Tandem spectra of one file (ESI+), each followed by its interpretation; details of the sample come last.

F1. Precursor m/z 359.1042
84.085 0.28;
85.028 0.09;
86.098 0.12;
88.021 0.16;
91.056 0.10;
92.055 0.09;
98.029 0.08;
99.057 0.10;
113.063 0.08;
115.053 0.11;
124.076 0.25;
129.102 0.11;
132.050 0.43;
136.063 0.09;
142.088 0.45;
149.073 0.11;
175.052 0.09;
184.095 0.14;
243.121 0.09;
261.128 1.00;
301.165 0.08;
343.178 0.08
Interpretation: Ion C11H24N2O7PS+, likely [M+H]+ of C11H23N2O7PS; structure open. RT 127 s.
Peak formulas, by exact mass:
261.128 C11H21N2O3S+ loss of H3PO4
142.088 C7H12NO2+
136.063 C4H10NO4+
132.050 C5H10NOS+
129.102 C6H13N2O+
124.076 C7H10NO+
115.053 C4H7N2O2+
99.057 C4H7N2O+
92.055 C3H10NS+
91.056 C7H7+
88.021 C3H6NS+
86.098 C5H12N+
85.028 C4H5O2+
Chance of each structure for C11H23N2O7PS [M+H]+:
Phosphopantetheine, CC(C)(COP(=O)(O)O)C(O)C(=O)NCCC(=O)NCCS, p=0.46
CC(CO)(COO[PH](=O)O)CC(=O)NCCC(=O)NCCS (in silico), p=0.03
something else, p=0.51

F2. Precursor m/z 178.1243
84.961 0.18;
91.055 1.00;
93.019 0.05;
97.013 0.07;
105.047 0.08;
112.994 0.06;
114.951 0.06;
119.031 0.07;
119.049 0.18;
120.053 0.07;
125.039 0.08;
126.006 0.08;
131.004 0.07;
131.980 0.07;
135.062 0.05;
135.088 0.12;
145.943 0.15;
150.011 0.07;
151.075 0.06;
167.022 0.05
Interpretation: Best ion formula, uncertain: C11H16NO+. RT 127 s.
Peak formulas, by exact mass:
119.049 C8H7O+ loss of C3H9N
91.055 C7H7+ loss of C4H9NO

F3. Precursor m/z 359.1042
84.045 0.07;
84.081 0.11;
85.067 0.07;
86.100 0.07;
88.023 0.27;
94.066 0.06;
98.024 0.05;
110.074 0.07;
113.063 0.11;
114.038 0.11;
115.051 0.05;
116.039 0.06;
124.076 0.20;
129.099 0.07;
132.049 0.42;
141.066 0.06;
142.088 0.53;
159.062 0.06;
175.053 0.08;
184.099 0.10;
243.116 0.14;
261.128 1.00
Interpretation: Likely Phosphopantetheine, CC(C)(COP(=O)(O)O)C(O)C(=O)NCCC(=O)NCCS (C11H23N2O7PS, [M+H]+). Likely class: Organic phosphoric acids and derivatives. RT 128 s.
Peak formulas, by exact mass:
261.128 C11H21N2O3S+ loss of H3PO4
243.116 C7H20N2O5P+ loss of C4H4O2S
184.099 C9H14NO3+ loss of C2H10NO4PS
159.062 C6H11N2OS+
142.088 C7H12NO2+
141.066 C6H9N2O2+
132.049 C5H10NOS+
124.076 C7H10NO+
115.051 C4H7N2O2+
114.038 C5H8NS+
113.063 C6H9O2+
98.024 C4H4NO2+
94.066 C6H8N+
88.023 C3H6NS+
85.067 C5H9O+
84.081 C5H10N+
84.045 C4H6NO+
Chance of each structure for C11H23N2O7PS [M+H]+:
Phosphopantetheine, CC(C)(COP(=O)(O)O)C(O)C(=O)NCCC(=O)NCCS, p=0.77
something else, p=0.23

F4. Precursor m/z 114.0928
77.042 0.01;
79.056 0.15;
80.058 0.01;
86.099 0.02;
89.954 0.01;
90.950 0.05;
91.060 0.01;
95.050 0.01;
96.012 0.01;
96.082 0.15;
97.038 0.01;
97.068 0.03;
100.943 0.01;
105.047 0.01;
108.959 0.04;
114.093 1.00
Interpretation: Ion C6H12NO+, likely [M+H]+ of C6H11NO; structure open. A better scan would help confirm this. RT 129 s.
Peak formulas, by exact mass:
114.093 precursor
96.082 C6H10N+ loss of H2O
86.099 C5H12N+ loss of CO
79.056 C6H7+ loss of H2O + NH3
Chance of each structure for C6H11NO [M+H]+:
Caprolactam, OC1=NCCCCC1, p=0.27
Cyclohexanone oxime, ON=C1CCCCC1, p=0.04
something else, p=0.69

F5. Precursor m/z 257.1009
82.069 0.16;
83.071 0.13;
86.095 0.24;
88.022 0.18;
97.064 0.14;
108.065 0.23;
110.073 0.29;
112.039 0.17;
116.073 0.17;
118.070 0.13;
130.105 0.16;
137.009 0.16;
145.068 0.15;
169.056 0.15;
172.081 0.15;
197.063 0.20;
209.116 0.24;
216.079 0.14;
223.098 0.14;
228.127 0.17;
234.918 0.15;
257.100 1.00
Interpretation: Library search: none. No confident formula. Small ions: 116.073 C5H10NO2+. RT 135 s.

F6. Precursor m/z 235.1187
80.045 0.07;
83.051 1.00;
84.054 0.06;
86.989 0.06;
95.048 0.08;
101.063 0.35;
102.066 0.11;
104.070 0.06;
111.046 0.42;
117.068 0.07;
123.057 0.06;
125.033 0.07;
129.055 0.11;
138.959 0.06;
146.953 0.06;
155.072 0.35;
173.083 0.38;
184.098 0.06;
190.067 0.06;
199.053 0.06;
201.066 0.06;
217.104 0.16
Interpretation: Tentatively bis(2-hydroxyethyl) hexanedioate, O=C(CCCCC(=O)OCCO)OCCO (C10H18O6, [M+H]+). RT 136 s.
Peak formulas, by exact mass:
173.083 C8H13O4+ loss of C2H6O2
155.072 C8H11O3+ loss of C2H8O3
129.055 C6H9O3+ loss of C4H10O3
111.046 C6H7O2+ loss of C4H12O4
101.063 C5H9O2+ loss of C5H10O4
83.051 C5H7O+ loss of C5H12O5
Chance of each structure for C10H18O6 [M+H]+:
bis(2-hydroxyethyl) hexanedioate, O=C(CCCCC(=O)OCCO)OCCO, p=0.67
something else, p=0.33

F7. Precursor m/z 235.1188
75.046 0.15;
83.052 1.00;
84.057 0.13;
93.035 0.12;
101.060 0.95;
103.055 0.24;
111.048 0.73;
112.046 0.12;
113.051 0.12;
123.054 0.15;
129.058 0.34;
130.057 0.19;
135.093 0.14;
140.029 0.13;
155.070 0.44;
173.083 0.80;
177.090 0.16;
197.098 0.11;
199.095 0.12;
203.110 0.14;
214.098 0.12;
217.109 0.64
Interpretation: Best ion formula, uncertain: C10H19O6+. RT 137 s.

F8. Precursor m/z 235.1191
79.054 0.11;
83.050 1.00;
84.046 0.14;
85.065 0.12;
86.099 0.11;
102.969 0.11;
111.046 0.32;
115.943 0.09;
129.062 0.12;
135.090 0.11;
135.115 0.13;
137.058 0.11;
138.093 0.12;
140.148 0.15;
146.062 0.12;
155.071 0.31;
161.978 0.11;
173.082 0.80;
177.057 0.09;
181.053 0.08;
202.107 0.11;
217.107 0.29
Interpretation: Ion C10H19O6+, likely [M+H]+ of C10H18O6; structure open. A better scan would help confirm this. RT 139 s.
Peak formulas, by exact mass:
173.082 C8H13O4+ loss of C2H6O2
155.071 C8H11O3+ loss of C2H8O3
111.046 C6H7O2+ loss of C4H12O4
85.065 C5H9O+ loss of C5H10O5
83.050 C5H7O+ loss of C5H12O5
79.054 C6H7+ loss of C4H12O6
Chance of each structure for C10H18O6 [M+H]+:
6-[2-(2-hydroxyethoxy)ethoxy]-6-oxohexanoic acid, O=C(O)CCCCC(=O)OCCOCCO, p=0.47
bis(2-hydroxyethyl) hexanedioate, O=C(CCCCC(=O)OCCO)OCCO, p=0.16
something else, p=0.37

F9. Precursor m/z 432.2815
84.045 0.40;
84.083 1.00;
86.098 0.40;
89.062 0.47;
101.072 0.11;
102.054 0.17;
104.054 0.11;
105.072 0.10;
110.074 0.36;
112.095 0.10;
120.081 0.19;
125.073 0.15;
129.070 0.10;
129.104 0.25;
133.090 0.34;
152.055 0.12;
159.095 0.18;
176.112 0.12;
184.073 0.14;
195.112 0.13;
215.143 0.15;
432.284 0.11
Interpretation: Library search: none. No confident formula. Small ions: 102.054 C4H8NO2+, 101.072 C4H9N2O+, 89.062 C4H9O2+, 86.098 C5H12N+, 84.083 C5H10N+. RT 139 s.

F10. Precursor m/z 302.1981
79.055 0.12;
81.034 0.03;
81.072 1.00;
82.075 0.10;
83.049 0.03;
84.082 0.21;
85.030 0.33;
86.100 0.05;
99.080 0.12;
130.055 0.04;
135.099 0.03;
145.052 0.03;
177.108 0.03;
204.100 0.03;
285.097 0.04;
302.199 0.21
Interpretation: Best ion formula, uncertain: C15H28NO5+. A better scan would help confirm this. RT 139 s.
Peak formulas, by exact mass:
302.199 precursor
99.080 C6H11O+
85.030 C4H5O2+
84.082 C5H10N+
81.072 C6H9+
79.055 C6H7+

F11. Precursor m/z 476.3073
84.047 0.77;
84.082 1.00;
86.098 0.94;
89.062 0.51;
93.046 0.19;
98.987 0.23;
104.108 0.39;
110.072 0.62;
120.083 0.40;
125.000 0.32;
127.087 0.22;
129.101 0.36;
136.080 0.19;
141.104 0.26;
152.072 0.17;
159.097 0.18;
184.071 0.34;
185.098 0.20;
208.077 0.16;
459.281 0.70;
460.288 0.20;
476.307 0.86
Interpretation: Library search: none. No confident formula. Mass differences fit NH3 to 459.281. Small ions: 104.108 C5H14NO+, 89.062 C4H9O2+, 86.098 C5H12N+, 84.082 C5H10N+, 84.047 C4H6NO+. RT 140 s.

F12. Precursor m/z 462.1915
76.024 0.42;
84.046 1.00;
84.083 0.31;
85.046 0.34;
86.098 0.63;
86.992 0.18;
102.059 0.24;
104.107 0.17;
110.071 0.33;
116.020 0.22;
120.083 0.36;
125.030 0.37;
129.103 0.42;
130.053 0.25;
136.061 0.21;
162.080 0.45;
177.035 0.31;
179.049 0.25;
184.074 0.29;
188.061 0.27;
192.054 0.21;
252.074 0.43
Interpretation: Best ion formula, uncertain: C19H32N3O8S+. A better scan would help confirm this. RT 140 s.
Peak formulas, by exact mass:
192.054 C6H10NO6+
184.074 C7H10N3O3+
162.080 C6H12NO4+
136.061 C4H10NO4+
130.053 C5H8NO3+
129.103 C6H13N2O+
120.083 C8H10N+
116.020 C4H6NOS+
110.071 C5H8N3+
104.107 C5H14NO+
86.992 C3H3OS+
86.098 C5H12N+
84.083 C5H10N+
84.046 C4H6NO+
76.024 C2H6NS+

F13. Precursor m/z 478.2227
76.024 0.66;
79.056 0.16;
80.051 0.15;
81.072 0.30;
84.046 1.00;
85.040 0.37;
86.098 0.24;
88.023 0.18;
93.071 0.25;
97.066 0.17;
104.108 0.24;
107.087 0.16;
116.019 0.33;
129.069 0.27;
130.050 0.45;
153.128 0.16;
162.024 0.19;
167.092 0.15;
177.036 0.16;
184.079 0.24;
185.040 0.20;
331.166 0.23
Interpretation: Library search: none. No confident formula. Small ions: 104.108 C5H14NO+, 86.098 C5H12N+, 85.040 C3H5N2O+, 81.072 C6H9+, 79.056 C6H7+. RT 146 s.

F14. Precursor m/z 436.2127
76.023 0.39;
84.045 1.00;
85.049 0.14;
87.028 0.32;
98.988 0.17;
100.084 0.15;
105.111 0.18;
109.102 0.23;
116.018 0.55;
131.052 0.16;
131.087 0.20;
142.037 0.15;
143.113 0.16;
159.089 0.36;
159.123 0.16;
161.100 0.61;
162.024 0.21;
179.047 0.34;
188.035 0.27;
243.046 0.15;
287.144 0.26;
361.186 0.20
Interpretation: Ion C18H34N3O7S+, likely [M+H]+ of C18H33N3O7S; structure open. A better scan would help confirm this. RT 147 s.
Peak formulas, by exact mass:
361.186 C16H29N2O5S+ loss of C2H5NO2
179.047 C8H7N2O3+
162.024 C5H8NO3S+
159.123 C9H19S+
142.037 C2H8NO6+
131.087 C10H11+
131.052 C9H7O+
116.018 C4H6NOS+
109.102 C8H13+
87.028 C4H7S+
84.045 C4H6NO+
76.023 C2H6NS+

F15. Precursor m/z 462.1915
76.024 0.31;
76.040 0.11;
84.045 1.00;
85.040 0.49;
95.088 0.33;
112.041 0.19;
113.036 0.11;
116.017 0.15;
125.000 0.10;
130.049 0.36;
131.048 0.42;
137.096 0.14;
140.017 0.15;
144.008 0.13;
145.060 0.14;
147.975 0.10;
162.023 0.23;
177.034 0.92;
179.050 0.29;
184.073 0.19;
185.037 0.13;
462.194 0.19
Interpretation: Ion C19H32N3O8S+, likely [M+H]+ of C19H31N3O8S; structure open. RT 147 s.
Peak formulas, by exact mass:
462.194 precursor
184.073 C7H10N3O3+
162.023 C5H8NO3S+
131.048 C4H7N2O3+
125.000 C4HN2O3+
116.017 C4H6NOS+
113.036 C4H5N2O2+
112.041 C5H6NO2+
95.088 C7H11+
85.040 C3H5N2O+
84.045 C4H6NO+
76.040 C2H6NO2+
76.024 C2H6NS+

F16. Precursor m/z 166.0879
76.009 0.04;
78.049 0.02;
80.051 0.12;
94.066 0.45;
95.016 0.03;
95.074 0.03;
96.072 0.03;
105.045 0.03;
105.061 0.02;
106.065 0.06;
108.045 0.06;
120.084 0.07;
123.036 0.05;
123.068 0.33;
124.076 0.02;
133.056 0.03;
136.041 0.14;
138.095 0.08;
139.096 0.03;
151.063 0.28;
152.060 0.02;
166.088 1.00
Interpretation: Ion C9H12NO2+, likely [M+H]+ of C9H11NO2; structure open. A better scan would help confirm this. RT 160 s.
Peak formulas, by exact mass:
166.088 precursor
136.041 C7H6NO2+ loss of C2H6
120.084 C8H10N+ loss of CH2O2
108.045 C6H6NO+ loss of C3H6O
106.065 C7H8N+ loss of C2H4O2
95.016 C5H3O2+ loss of C4H9N
94.066 C6H8N+ loss of C3H4O2
80.051 C5H6N+ loss of C4H6O2

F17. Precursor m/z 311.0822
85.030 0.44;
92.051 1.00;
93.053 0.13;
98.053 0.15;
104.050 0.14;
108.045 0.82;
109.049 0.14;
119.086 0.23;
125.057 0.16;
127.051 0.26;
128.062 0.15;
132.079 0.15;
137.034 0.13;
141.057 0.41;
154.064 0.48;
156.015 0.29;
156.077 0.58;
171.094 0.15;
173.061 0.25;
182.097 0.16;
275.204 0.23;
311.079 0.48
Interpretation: Likely Sulfadimethoxine, COc1cc(NS(=O)(=O)c2ccc(N)cc2)nc(OC)n1 (C12H14N4O4S, [M+H]+). Likely class: Benzene and substituted derivatives. RT 162 s.
Peak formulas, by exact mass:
171.094 C11H11N2+ loss of CH4N2O4S
156.077 C6H10N3O2+ loss of C6H5NO2S
156.015 C6H6NO2S+ loss of C6H9N3O2
141.057 C7H9O3+ loss of C5H6N4OS
132.079 C4H10N3O2+ loss of C8H5NO2S
127.051 C5H7N2O2+ loss of C7H8N2O2S
125.057 C2H9N2O4+ loss of C10H6N2S
119.086 C9H11+ loss of C3H4N4O4S
108.045 C6H6NO+
104.050 C7H6N+
92.051 C6H6N+
85.030 C4H5O2+
Chance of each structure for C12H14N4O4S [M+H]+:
Sulfadimethoxine, COc1cc(NS(=O)(=O)c2ccc(N)cc2)nc(OC)n1, p=0.71
Sulfadoxine, COc1ncnc(NS(=O)(=O)c2ccc(N)cc2)c1OC, p=0.18
sulphamoprine, COc1cc(OC)nc(NS(=O)(=O)c2ccc(N)cc2)n1, p=0.06
something else, p=0.05

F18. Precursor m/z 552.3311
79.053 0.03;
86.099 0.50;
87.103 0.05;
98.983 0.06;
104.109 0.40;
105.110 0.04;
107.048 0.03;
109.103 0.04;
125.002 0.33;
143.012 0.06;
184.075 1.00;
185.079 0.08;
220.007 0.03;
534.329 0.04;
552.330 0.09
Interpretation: A weak lead: PC 18:1;O, C26H50NO9P, [M+H]+. RT 164 s.
Peak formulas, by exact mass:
552.330 precursor
184.075 C5H15NO4P+
143.012 C2H8O5P+
125.002 C2H6O4P+
104.109 C5H14NO+
86.099 C5H12N+

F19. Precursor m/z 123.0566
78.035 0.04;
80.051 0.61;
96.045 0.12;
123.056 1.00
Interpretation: Ion C6H7N2O+, likely [M+H]+ of C6H6N2O; structure open. A better scan would help confirm this. RT 167 s.
Peak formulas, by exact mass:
123.056 precursor
96.045 C5H6NO+ loss of HCN
80.051 C5H6N+ loss of HNCO
78.035 C5H4N+ loss of CH3NO
Chance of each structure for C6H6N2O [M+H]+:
Nicotinamide, NC(=O)c1cccnc1, p=0.40
Isonicotinamide, NC(=O)c1ccncc1, p=0.12
something else, p=0.48

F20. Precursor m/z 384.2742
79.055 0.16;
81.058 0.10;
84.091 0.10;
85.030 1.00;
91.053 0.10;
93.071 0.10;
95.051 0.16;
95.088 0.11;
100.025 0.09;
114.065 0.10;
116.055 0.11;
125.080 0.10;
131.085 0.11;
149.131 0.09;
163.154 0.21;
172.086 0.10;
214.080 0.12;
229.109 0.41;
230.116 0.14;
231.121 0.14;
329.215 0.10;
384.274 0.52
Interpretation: Best ion formula, uncertain: C21H38NO5+. RT 168 s.
Peak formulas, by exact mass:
229.109 C11H17O5+ loss of C10H21N
95.088 C7H11+
95.051 C6H7O+
93.071 C7H9+
85.030 C4H5O2+
79.055 C6H7+

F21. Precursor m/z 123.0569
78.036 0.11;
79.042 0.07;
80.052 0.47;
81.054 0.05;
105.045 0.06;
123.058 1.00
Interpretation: Tentatively Nicotinamide, NC(=O)c1cccnc1 (C6H6N2O, [M+H]+). A better scan would help confirm this. RT 169 s.
Peak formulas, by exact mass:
123.058 precursor
105.045 C6H5N2+ loss of H2O
80.052 C5H6N+ loss of HNCO
78.036 C5H4N+ loss of CH3NO
Chance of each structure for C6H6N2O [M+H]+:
Nicotinamide, NC(=O)c1cccnc1, p=0.62
something else, p=0.38

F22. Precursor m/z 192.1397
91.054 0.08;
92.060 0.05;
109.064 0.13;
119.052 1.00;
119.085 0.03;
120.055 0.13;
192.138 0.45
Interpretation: Ion formula C12H18NO+; adduct and structure open. A better scan would help confirm this. RT 171 s.
Peak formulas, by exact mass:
192.138 precursor
119.052 C8H7O+ loss of C4H11N
91.054 C7H7+ loss of C5H11NO

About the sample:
Species: Mus musculus
Acquired on: maXis
Material: heart tissue
Health: uninfected control
Project: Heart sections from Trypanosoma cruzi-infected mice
